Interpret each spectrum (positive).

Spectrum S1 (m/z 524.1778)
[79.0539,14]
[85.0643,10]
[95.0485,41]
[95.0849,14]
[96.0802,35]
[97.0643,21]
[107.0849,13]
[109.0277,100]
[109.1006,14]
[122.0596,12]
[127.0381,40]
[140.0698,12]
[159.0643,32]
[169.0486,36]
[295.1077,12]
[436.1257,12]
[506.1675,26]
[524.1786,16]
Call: Formula candidates: C30H26N3O6+ 0.75. The first would be C30H25N3O6 as [M+H]+. Assuming C30H26N3O6+: fragment formulas: 506.1675 C30H24N3O5+, 436.1257 C26H18N3O4+, 169.0486 C8H9O4+, 159.0643 C7H11O4+, 140.0698 C7H10NO2+, 127.0381 C6H7O3+, 122.0596 C7H8NO+, 109.1006 C8H13+, 109.0277 C6H5O2+, 107.0849 C8H11+, 97.0643 C6H9O+, 96.0802 C6H10N+, 95.0849 C7H11+, 95.0485 C6H7O+, 85.0643 C5H9O+, 79.0539 C6H7+. Mass differences fit H2O to 506.1675. RT = 488 s

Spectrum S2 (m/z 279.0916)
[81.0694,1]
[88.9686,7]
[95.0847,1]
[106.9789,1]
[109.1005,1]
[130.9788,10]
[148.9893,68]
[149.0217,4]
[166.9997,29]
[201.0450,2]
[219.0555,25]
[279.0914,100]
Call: Likely calcium adduct ion: CaC16H17NO+. RT = 491 s

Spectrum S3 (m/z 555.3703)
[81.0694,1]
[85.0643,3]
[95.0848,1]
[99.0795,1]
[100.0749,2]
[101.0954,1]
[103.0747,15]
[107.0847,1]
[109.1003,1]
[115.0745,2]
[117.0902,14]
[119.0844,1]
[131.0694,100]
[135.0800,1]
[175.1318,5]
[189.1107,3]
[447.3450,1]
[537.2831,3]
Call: Ion formula probably C27H55O11+. RT = 491 s.
Peaks:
  175.1318 C9H19O3+
  131.0694 C6H11O3+
  117.0902 C6H13O2+
  103.0747 C5H11O2+

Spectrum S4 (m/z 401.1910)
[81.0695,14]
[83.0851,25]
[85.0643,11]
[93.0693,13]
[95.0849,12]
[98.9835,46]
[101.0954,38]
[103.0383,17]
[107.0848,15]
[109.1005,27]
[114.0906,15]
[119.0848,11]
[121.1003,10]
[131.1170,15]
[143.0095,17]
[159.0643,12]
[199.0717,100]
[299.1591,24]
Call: Ion formula probably C16H34O9P+. RT = 488 s.
Peaks:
  299.1591 C12H28O6P+
  199.0717 C6H16O5P+
  159.0643 C7H11O4+
  143.0095 C2H8O5P+
  121.1003 C9H13+
  119.0848 C9H11+
  109.1005 C8H13+
  107.0848 C8H11+
  103.0383 C4H7O3+
  101.0954 C6H13O+
  98.9835 H4O4P+
  95.0849 C7H11+
  93.0693 C7H9+
  85.0643 C5H9O+
  83.0851 C6H11+
  81.0695 C6H9+
Ranked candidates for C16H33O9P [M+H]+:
  CCCCOCCOP(=O)(OCCOCCCC)OCCOCC(=O)O (in silico) (0.12)
  none of these (0.88)

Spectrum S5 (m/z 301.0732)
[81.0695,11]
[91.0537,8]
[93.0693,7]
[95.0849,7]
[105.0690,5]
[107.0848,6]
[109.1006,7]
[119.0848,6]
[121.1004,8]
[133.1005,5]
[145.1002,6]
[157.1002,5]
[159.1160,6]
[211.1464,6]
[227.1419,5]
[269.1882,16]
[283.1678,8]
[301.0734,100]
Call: Ion formula probably C18H15NaOP+. Another ion of the same compound would help confirm this. RT = 485 s

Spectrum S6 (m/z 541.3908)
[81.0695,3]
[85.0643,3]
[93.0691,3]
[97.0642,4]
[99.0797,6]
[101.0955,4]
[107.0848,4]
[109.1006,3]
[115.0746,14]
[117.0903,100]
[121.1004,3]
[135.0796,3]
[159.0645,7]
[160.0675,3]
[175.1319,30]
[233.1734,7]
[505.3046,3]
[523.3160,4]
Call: [M+H]+ of C27H56O10; best candidate, uncertain: PPG (9), CC(O)COC(C)COC(C)COC(C)COC(C)COC(C)COC(C)COC(C)COC(C)CO. RT = 481 s.
Peaks:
  233.1734 C12H25O4+
  175.1319 C9H19O3+
  159.0645 C7H11O4+
  117.0903 C6H13O2+
  115.0746 C6H11O2+
  107.0848 C8H11+
  99.0797 C6H11O+
  97.0642 C6H9O+
Ranked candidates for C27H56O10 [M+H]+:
  PPG (9), CC(O)COC(C)COC(C)COC(C)COC(C)COC(C)COC(C)COC(C)COC(C)CO (0.65)
  none of these (0.35)

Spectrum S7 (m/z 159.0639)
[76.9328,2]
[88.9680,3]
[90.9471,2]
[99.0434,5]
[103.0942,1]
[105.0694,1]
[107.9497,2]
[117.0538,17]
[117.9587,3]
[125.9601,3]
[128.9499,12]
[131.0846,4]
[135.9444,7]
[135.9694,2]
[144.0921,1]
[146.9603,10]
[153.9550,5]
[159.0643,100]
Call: Likely inorganic or metal-containing ion. A better scan would help confirm this. RT = 477 s

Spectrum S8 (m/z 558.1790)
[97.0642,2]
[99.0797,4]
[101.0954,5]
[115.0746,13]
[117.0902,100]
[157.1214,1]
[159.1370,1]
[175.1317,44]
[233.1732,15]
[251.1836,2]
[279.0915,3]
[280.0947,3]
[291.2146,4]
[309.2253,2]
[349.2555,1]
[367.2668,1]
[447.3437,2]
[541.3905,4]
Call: Formula candidates: C24H32NO14+ 0.30. By mass alone: 117.0902 C6H13O2+, 115.0746 C6H11O2+. RT = 486 s

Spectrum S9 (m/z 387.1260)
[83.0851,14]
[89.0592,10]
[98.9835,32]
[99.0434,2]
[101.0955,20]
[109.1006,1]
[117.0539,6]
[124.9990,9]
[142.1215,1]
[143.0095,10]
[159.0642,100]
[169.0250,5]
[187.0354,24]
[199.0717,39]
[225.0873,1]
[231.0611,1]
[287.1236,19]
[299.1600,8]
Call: By mass alone: 159.0642 C7H11O4+, 117.0539 C5H9O3+, 101.0955 C6H13O+, 89.0592 C4H9O2+, 83.0851 C6H11+. RT = 478 s

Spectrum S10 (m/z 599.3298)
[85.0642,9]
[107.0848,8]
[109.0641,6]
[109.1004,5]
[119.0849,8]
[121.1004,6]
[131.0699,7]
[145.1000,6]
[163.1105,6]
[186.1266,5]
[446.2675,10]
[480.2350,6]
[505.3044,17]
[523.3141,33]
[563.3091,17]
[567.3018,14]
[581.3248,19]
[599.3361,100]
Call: Mass differences fit 2 H2O to 563.3091. By mass alone: 163.1105 C11H15O+, 145.1000 C11H13+, 131.0699 C6H11O3+, 121.1004 C9H13+, 119.0849 C9H11+, 109.1004 C8H13+, 109.0641 C7H9O+, 107.0848 C8H11+, 85.0642 C5H9O+. RT = 489 s

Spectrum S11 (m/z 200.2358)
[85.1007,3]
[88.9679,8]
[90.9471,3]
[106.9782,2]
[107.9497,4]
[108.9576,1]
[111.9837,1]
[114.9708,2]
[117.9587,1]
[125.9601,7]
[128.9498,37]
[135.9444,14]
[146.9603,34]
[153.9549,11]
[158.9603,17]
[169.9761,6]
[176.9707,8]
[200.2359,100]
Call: Ion formula probably C13H30N+. This spectrum alone may not be enough to confirm it. Much of the strong signal is not assigned to this ion. RT = 495 s

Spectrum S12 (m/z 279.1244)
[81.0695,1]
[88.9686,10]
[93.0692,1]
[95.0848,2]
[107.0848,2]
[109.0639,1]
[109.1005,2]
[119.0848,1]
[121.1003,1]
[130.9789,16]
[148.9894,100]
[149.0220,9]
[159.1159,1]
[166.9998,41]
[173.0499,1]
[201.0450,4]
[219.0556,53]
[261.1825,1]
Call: Ion C12H23O5S+, likely [M+H]+ of C12H22O5S; structure open. RT = 491 s.
Peaks:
  166.9998 C4H7O5S+
  148.9894 C4H5O4S+
  130.9789 C4H3O3S+
  88.9686 C2HO2S+
Ranked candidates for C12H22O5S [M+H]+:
  CC(C)(C)OC(=O)CS(=O)CC(=O)OC(C)(C)C (0.18)
  none of these (0.82)

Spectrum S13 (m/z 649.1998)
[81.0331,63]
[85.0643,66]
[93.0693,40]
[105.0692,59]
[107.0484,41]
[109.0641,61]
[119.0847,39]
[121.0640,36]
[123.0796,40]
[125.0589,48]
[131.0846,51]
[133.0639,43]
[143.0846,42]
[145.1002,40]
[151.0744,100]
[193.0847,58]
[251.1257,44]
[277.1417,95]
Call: Formula candidates: C36H34NaO10+ 0.30. By mass alone: 151.0744 C9H11O2+, 145.1002 C11H13+, 143.0846 C11H11+, 131.0846 C10H11+, 125.0589 C7H9O2+, 123.0796 C8H11O+, 121.0640 C8H9O+, 119.0847 C9H11+, 109.0641 C7H9O+, 107.0484 C7H7O+, 105.0692 C8H9+, 93.0693 C7H9+, 85.0643 C5H9O+, 81.0331 C5H5O+. RT = 512 s

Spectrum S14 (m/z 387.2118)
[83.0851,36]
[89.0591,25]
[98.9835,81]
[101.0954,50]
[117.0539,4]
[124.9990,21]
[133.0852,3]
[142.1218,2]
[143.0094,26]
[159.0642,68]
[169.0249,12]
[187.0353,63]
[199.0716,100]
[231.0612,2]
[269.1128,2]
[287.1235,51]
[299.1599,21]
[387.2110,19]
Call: Ion C16H36O8P+, likely [M+H]+ of C16H35O8P; structure open. RT = 479 s.
Peaks:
  387.2110 C16H36O8P+ (precursor)
  299.1599 C12H28O6P+ loss of C4H8O2
  287.1235 C10H24O7P+
  199.0716 C6H16O5P+
  187.0353 C4H12O6P+
  169.0249 C4H10O5P+
  159.0642 C7H11O4+
  143.0094 C2H8O5P+
  124.9990 C2H6O4P+
  117.0539 C5H9O3+
  101.0954 C6H13O+
  98.9835 H4O4P+
  89.0591 C4H9O2+
  83.0851 C6H11+
Ranked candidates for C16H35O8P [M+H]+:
  CCCCOCCOP(=O)(OCCOCCO)OCCOCCCC (in silico) (0.21)
  none of these (0.79)

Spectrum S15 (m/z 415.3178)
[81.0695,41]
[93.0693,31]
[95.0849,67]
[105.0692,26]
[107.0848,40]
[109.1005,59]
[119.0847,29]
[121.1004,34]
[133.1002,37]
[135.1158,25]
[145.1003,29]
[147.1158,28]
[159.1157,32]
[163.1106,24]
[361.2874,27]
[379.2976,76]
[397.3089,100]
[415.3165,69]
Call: The ion is C27H43O3+. RT = 508 s.
Peaks:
  415.3165 C27H43O3+ (precursor)
  379.2976 C27H39O+ loss of 2 H2O
  361.2874 C27H37+ loss of 3 H2O
  163.1106 C11H15O+
  159.1157 C12H15+
  147.1158 C11H15+
  145.1003 C11H13+
  135.1158 C10H15+
  133.1002 C10H13+
  121.1004 C9H13+
  119.0847 C9H11+
  109.1005 C8H13+
  107.0848 C8H11+
  105.0692 C8H9+
  95.0849 C7H11+
  93.0693 C7H9+
  81.0695 C6H9+

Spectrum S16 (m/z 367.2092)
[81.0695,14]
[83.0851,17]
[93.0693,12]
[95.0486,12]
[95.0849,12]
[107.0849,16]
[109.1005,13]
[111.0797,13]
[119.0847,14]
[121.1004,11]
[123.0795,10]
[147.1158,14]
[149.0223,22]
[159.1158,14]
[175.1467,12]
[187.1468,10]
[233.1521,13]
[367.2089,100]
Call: Ion C20H31O6+, likely [M+H]+ of C20H30O6; structure open. RT = 495 s.
Peaks:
  367.2089 C20H31O6+ (precursor)
  233.1521 C15H21O2+
  187.1468 C14H19+
  175.1467 C13H19+
  159.1158 C12H15+
  149.0223 C8H5O3+
  147.1158 C11H15+
  123.0795 C8H11O+
  121.1004 C9H13+
  119.0847 C9H11+
  111.0797 C7H11O+
  109.1005 C8H13+
  107.0849 C8H11+
  95.0849 C7H11+
  95.0486 C6H7O+
  93.0693 C7H9+
  83.0851 C6H11+
  81.0695 C6H9+

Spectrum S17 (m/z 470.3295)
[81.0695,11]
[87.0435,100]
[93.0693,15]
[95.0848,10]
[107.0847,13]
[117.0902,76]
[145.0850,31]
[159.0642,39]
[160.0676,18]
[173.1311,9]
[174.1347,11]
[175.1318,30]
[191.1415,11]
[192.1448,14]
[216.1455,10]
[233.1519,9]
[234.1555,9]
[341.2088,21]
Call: Ion C22H48NO9+, likely [M+NH4]+ of C22H44O9; structure open. A better scan would help confirm this. RT = 492 s.
Peaks:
  233.1519 C15H21O2+
  191.1415 C13H19O+
  175.1318 C9H19O3+
  173.1311 C13H17+
  159.0642 C7H11O4+
  145.0850 C7H13O3+
  117.0902 C6H13O2+
  107.0847 C8H11+
  95.0848 C7H11+
  93.0693 C7H9+
  87.0435 C4H7O2+
  81.0695 C6H9+

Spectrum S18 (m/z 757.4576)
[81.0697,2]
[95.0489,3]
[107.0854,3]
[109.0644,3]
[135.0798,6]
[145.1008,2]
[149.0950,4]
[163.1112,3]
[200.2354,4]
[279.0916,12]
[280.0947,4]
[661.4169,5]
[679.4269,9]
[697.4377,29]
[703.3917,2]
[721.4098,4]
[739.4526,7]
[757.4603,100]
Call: Ion C42H65N2O10+, likely [M+H]+ of C42H64N2O10; structure open. A better scan would help confirm this. RT = 484 s.
Peaks:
  757.4603 C42H65N2O10+ (precursor)
  697.4377 C40H61N2O8+ loss of C2H4O2
  679.4269 C40H59N2O7+ loss of C2H6O3
  661.4169 C40H57N2O6+ loss of C2H8O4
  200.2354 C13H30N+
  163.1112 C11H15O+
  149.0950 C10H13O+
  145.1008 C11H13+
  135.0798 C9H11O+
  109.0644 C7H9O+
  107.0854 C8H11+
  95.0489 C6H7O+
  81.0697 C6H9+

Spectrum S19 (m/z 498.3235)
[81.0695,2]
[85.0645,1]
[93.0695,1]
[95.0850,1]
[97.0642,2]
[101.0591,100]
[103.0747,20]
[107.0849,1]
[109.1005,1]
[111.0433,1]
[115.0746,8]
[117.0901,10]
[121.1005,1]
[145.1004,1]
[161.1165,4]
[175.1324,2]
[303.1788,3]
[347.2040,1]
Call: Ion C23H48NO10+, likely [M+NH4]+ of C23H44O10; structure open. RT = 508 s.
Peaks:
  117.0901 C6H13O2+
  115.0746 C6H11O2+
  103.0747 C5H11O2+
  101.0591 C5H9O2+

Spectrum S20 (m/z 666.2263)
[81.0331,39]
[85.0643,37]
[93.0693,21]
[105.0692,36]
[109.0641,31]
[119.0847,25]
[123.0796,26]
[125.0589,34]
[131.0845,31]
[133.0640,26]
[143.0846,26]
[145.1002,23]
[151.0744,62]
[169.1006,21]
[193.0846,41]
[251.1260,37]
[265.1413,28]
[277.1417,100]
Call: Formula candidates: C31H41NO13P+ 0.18. By mass alone: 151.0744 C9H11O2+, 145.1002 C11H13+, 143.0846 C11H11+, 131.0845 C10H11+, 125.0589 C7H9O2+, 123.0796 C8H11O+, 119.0847 C9H11+, 109.0641 C7H9O+, 105.0692 C8H9+, 93.0693 C7H9+, 85.0643 C5H9O+, 81.0331 C5H5O+. RT = 511 s

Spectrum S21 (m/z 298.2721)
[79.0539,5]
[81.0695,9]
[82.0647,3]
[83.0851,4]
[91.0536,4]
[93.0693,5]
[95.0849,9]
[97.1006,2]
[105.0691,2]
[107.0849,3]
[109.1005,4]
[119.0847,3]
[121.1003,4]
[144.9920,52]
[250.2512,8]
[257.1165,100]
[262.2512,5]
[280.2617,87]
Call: Ion C18H36NO2+, likely [M+H]+ of C18H35NO2; structure open. Much of the strong signal is not assigned to this ion. RT = 507 s

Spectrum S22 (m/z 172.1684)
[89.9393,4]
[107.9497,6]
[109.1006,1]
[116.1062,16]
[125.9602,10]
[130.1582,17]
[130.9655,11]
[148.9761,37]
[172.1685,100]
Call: The ion is C10H22NO+. RT = 479 s

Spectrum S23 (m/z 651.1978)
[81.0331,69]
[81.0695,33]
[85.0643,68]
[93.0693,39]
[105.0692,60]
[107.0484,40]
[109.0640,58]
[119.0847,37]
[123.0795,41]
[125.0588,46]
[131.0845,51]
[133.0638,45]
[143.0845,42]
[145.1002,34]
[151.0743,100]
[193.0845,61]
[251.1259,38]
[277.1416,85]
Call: Formula candidates: C29H35N2O15+ 0.13. By mass alone: 151.0743 C9H11O2+, 145.1002 C11H13+, 143.0845 C11H11+, 131.0845 C10H11+, 125.0588 C7H9O2+, 123.0795 C8H11O+, 119.0847 C9H11+, 109.0640 C7H9O+, 107.0484 C7H7O+, 105.0692 C8H9+, 93.0693 C7H9+, 85.0643 C5H9O+, 81.0695 C6H9+, 81.0331 C5H5O+. RT = 511 s

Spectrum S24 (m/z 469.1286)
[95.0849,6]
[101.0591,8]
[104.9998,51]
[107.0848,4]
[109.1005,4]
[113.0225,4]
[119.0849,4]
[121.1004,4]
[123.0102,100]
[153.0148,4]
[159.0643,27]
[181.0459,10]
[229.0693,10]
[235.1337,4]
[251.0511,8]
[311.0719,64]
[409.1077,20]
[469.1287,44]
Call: The ion is C19H26NaO12+. A better scan would help confirm this. RT = 506 s

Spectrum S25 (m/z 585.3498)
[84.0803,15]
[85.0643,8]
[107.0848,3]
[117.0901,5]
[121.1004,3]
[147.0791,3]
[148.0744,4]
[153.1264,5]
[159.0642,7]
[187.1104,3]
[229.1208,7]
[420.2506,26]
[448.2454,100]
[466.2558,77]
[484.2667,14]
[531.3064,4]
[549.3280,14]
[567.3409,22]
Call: Mass differences fit 2 H2O to 549.3280. By mass alone: 159.0642 C7H11O4+, 85.0643 C5H9O+, 84.0803 C5H10N+. RT = 485 s

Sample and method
Source given for the study: environmental samples
Mass spectrometer: Q Exactive
Sample metadata: time: time point A; setting: BEAST 2018 mesocosm experiment; material: sea spray aerosol; bloom: 2
Title: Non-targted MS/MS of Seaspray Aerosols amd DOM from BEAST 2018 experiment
